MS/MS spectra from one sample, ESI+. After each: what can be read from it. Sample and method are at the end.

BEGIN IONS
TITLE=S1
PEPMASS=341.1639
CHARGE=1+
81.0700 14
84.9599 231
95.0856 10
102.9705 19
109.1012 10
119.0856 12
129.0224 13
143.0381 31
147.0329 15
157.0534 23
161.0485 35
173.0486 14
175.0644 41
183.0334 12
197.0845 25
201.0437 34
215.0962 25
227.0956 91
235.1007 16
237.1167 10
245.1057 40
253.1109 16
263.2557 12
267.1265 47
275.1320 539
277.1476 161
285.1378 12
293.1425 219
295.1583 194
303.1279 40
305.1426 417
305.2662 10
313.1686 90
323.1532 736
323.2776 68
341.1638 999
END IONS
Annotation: Probably not a sample metabolite as such: calcium adduct ion, CaC16H29O5+. (p = 0.55). Retention 202 s.

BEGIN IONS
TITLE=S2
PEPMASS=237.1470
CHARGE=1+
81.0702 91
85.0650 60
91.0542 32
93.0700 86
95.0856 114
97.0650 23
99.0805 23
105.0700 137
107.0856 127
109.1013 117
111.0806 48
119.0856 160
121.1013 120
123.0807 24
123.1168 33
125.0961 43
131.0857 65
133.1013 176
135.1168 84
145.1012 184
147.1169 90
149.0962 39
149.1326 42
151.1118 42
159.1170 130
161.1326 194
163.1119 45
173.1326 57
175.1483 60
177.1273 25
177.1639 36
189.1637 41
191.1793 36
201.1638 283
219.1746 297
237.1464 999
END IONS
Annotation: C12H22NaO3+; most likely C12H22O3 as [M+Na]+. No structure assigned. This ion alone may not settle the call. (p = 0.87). Retention 196 s.
Peak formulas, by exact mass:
- 237.1464: precursor
- 177.1273: C12H17O+
- 163.1119: C11H15O+
- 161.1326: C12H17+
- 159.1170: C12H15+
- 151.1118: C10H15O+
- 149.1326: C11H17+
- 149.0962: C10H13O+
- 147.1169: C11H15+
- 145.1012: C11H13+
- 135.1168: C10H15+
- 133.1013: C10H13+
- 131.0857: C10H11+
- 125.0961: C8H13O+
- 123.1168: C9H15+
- 123.0807: C8H11O+
- 121.1013: C9H13+
- 119.0856: C9H11+
- 111.0806: C7H11O+
- 109.1013: C8H13+
- 107.0856: C8H11+
- 105.0700: C8H9+
- 99.0805: C6H11O+
- 97.0650: C6H9O+
- 95.0856: C7H11+
- 93.0700: C7H9+
- 91.0542: C7H7+
- 85.0650: C5H9O+
- 81.0702: C6H9+

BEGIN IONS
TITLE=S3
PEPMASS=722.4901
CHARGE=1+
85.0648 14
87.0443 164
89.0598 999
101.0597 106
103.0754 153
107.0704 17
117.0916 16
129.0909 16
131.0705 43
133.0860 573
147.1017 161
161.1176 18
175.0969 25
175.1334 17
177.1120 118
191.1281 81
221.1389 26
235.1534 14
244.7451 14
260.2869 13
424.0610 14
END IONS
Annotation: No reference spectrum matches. Formula: undetermined. Small ions: 147.1017 C7H15O3+, 133.0860 C6H13O3+, 103.0754 C5H11O2+, 101.0597 C5H9O2+, 89.0598 C4H9O2+, 87.0443 C4H7O2+. Retention 200 s.

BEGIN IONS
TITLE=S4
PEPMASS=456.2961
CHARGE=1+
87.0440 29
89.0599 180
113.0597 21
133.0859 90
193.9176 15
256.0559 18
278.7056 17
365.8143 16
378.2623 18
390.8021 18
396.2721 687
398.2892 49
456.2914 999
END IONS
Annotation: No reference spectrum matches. Formula: undetermined. Small ions: 133.0859 C6H13O3+, 89.0599 C4H9O2+. Retention 199 s.

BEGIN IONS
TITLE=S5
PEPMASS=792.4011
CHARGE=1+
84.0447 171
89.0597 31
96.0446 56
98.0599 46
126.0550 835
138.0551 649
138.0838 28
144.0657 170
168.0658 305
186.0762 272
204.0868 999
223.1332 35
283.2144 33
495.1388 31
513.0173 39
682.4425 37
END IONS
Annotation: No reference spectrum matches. Formula: undetermined. Small ions: 168.0658 C8H10NO3+, 144.0657 C6H10NO3+, 138.0551 C7H8NO2+, 126.0550 C6H8NO2+, 96.0446 C5H6NO+, 84.0447 C4H6NO+. Retention 224 s.

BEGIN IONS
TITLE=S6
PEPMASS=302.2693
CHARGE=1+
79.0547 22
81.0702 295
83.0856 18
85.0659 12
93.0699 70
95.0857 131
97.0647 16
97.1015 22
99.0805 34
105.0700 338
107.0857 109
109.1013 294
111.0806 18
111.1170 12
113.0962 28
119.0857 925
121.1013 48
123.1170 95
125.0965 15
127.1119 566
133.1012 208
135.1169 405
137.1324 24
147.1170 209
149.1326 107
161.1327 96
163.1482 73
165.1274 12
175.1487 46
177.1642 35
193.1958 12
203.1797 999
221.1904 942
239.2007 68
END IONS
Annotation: Ion formula probably C17H36NO3+. (p = 0.70). Retention 202 s.
Peak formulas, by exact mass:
- 239.2007: C15H27O2+
- 221.1904: C15H25O+
- 203.1797: C15H23+
- 163.1482: C12H19+
- 161.1327: C12H17+
- 149.1326: C11H17+
- 147.1170: C11H15+
- 135.1169: C10H15+
- 133.1012: C10H13+
- 127.1119: C8H15O+
- 123.1170: C9H15+
- 121.1013: C9H13+
- 119.0857: C9H11+
- 109.1013: C8H13+
- 107.0857: C8H11+
- 105.0700: C8H9+
- 95.0857: C7H11+
- 93.0699: C7H9+
- 81.0702: C6H9+

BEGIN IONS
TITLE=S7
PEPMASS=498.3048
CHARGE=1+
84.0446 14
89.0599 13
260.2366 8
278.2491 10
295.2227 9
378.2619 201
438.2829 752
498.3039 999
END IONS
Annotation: Ion formula probably C24H45NNaO8+. (p = 0.81). Retention 222 s.
Peak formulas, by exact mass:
- 498.3039: precursor
- 438.2829: C22H41NNaO6+
- 378.2619: C20H37NNaO4+

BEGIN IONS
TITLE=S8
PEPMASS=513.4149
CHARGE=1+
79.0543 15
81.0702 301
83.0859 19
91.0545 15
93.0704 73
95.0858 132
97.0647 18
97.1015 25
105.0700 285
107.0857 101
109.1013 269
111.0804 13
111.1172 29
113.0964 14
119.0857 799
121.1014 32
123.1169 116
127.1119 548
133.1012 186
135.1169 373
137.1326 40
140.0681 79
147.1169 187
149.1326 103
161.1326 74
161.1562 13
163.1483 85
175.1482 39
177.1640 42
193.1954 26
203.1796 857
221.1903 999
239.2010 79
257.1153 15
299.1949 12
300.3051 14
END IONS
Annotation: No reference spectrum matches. Tentative formulas, best first: C30H57O6+ (97% of fragment height). The first would be C30H56O6 as [M+H]+. If C30H57O6+: fragment formulas: 239.2010 C15H27O2+, 221.1903 C15H25O+, 203.1796 C15H23+, 177.1640 C13H21+, 163.1483 C12H19+, 161.1326 C12H17+, 149.1326 C11H17+, 147.1169 C11H15+, 135.1169 C10H15+, 133.1012 C10H13+, 127.1119 C8H15O+, 123.1169 C9H15+, 119.0857 C9H11+, 109.1013 C8H13+, 107.0857 C8H11+, 105.0700 C8H9+, 95.0858 C7H11+, 93.0704 C7H9+, 81.0702 C6H9+. Retention 204 s.

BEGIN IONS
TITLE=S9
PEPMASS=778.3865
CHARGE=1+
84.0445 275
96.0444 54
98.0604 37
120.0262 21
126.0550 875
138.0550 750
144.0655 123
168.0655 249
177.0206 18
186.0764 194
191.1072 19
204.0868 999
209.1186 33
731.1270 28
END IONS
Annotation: Ion formula probably C36H60NO17+. (p = 0.66). Retention 211 s.
Peak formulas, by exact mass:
- 204.0868: C8H14NO5+
- 186.0764: C8H12NO4+
- 168.0655: C8H10NO3+
- 144.0655: C6H10NO3+
- 138.0550: C7H8NO2+
- 126.0550: C6H8NO2+
- 96.0444: C5H6NO+
- 84.0445: C4H6NO+

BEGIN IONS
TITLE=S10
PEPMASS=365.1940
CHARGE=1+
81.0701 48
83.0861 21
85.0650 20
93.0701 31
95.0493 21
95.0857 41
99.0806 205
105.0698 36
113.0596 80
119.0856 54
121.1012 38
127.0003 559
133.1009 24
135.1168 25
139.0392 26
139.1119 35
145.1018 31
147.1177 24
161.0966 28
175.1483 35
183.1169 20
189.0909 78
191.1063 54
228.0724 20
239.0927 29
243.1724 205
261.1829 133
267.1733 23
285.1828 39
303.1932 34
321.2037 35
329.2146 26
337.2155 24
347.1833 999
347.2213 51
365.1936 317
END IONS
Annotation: C18H30NaO6+; most likely C18H30O6 as [M+Na]+. No structure assigned. (p = 0.71). Retention 203 s.
Peak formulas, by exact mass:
- 365.1936: precursor
- 347.1833: C18H28NaO5+
- 261.1829: C15H26NaO2+
- 243.1724: C15H24NaO+
- 191.1063: C12H15O2+
- 189.0909: C12H13O2+
- 127.0003: C3H4NaO4+
- 119.0856: C9H11+
- 113.0596: C6H9O2+
- 99.0806: C6H11O+
- 95.0857: C7H11+
- 81.0701: C6H9+

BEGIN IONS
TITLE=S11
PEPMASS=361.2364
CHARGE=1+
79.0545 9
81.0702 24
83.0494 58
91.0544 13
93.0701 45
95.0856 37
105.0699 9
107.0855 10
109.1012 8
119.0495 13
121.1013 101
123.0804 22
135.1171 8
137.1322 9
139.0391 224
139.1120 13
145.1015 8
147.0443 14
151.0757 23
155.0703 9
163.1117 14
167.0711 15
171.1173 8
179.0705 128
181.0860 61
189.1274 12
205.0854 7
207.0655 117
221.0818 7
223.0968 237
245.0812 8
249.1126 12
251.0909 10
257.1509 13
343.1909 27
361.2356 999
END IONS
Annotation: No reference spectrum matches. Tentative formulas, best first: C20H34NaO4+ (85% of fragment height). Small ions: 163.1117 C11H15O+, 151.0757 C9H11O2+, 139.1120 C9H15O+, 139.0391 C7H7O3+, 123.0804 C8H11O+, 121.1013 C9H13+, 95.0856 C7H11+, 93.0701 C7H9+, 91.0544 C7H7+, 83.0494 C5H7O+, 81.0702 C6H9+. Retention 231 s.

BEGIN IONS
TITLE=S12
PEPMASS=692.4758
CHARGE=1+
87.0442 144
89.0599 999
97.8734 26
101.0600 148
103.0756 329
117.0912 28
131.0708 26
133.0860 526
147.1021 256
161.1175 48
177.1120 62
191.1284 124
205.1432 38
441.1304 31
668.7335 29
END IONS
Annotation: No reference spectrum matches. Tentative formulas, best first: C39H66NO9+ (91% of fragment height). Small ions: 147.1021 C7H15O3+, 133.0860 C6H13O3+, 103.0756 C5H11O2+, 101.0600 C5H9O2+, 89.0599 C4H9O2+, 87.0442 C4H7O2+. Retention 209 s.

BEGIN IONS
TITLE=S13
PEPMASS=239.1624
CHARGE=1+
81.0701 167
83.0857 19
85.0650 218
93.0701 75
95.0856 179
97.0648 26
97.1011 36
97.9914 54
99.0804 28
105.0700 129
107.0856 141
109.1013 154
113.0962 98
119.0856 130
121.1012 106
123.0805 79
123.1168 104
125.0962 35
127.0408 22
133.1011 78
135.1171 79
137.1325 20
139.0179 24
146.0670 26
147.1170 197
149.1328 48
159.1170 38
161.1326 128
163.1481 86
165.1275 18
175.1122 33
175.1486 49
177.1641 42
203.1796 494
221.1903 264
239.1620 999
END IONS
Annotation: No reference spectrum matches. Formula: undetermined. Small ions: 163.1481 C12H19+, 161.1326 C12H17+, 147.1170 C11H15+, 135.1171 C10H15+, 133.1011 C10H13+, 125.0962 C8H13O+, 123.1168 C9H15+, 123.0805 C8H11O+, 121.1012 C9H13+, 119.0856 C9H11+, 113.0962 C7H13O+, 109.1013 C8H13+, 107.0856 C8H11+, 105.0700 C8H9+, 99.0804 C6H11O+, 97.1011 C7H13+, 97.0648 C6H9O+, 95.0856 C7H11+, 93.0701 C7H9+, 85.0650 C5H9O+. Retention 211 s.

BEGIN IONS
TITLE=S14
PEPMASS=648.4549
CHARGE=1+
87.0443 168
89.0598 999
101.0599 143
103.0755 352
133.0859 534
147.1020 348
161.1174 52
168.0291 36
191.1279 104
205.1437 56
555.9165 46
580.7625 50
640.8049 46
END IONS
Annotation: C30H66NO13+; most likely C30H62O13 as [M+NH4]+. No structure assigned. Likely class: Organooxygen compounds. (p = 0.87). Retention 208 s.
Peak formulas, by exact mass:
- 205.1437: C10H21O4+
- 191.1279: C9H19O4+
- 161.1174: C8H17O3+
- 147.1020: C7H15O3+
- 133.0859: C6H13O3+
- 103.0755: C5H11O2+
- 101.0599: C5H9O2+
- 89.0598: C4H9O2+
- 87.0443: C4H7O2+

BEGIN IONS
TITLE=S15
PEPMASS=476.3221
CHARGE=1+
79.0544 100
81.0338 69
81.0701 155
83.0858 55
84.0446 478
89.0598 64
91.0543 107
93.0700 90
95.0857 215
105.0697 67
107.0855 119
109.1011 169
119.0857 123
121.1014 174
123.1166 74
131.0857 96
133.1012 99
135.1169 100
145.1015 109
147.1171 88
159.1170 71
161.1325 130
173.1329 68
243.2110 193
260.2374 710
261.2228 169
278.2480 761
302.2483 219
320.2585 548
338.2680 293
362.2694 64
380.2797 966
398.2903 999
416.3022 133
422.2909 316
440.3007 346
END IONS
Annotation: Ion formula probably C24H46NO8+. (p = 0.61). Retention 223 s.
Peak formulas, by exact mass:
- 440.3007: C24H42NO6+
- 422.2909: C24H40NO5+
- 416.3022: C22H42NO6+
- 398.2903: C22H40NO5+
- 380.2797: C22H38NO4+
- 362.2694: C22H36NO3+
- 338.2680: C20H36NO3+
- 278.2480: C18H32NO+
- 260.2374: C18H30N+
- 243.2110: C18H27+
- 173.1329: C13H17+
- 161.1325: C12H17+
- 159.1170: C12H15+
- 147.1171: C11H15+
- 145.1015: C11H13+
- 135.1169: C10H15+
- 133.1012: C10H13+
- 131.0857: C10H11+
- 123.1166: C9H15+
- 121.1014: C9H13+
- 119.0857: C9H11+
- 109.1011: C8H13+
- 107.0855: C8H11+
- 105.0697: C8H9+
- 95.0857: C7H11+
- 93.0700: C7H9+
- 91.0543: C7H7+
- 89.0598: C4H9O2+
- 84.0446: C4H6NO+
- 83.0858: C6H11+
- 81.0701: C6H9+
- 81.0338: C5H5O+
- 79.0544: C6H7+

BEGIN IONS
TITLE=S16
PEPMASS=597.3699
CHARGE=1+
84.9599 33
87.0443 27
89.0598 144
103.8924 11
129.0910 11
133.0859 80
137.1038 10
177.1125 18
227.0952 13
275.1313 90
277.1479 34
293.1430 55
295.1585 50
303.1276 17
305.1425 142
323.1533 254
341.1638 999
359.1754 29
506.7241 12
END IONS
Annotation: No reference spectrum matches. Formula: undetermined. Small ions: 133.0859 C6H13O3+, 89.0598 C4H9O2+. Retention 208 s.

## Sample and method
Source: Eutypa lata
Instrument: Q Exactive
Preparation in this study: Fungal culture extracts analysed by LC-MS on a Q Exactive.
Extract: culture extract
Title: Fungal siderophores with iron-addition
Tags: wine, fungus, siderophore, iron
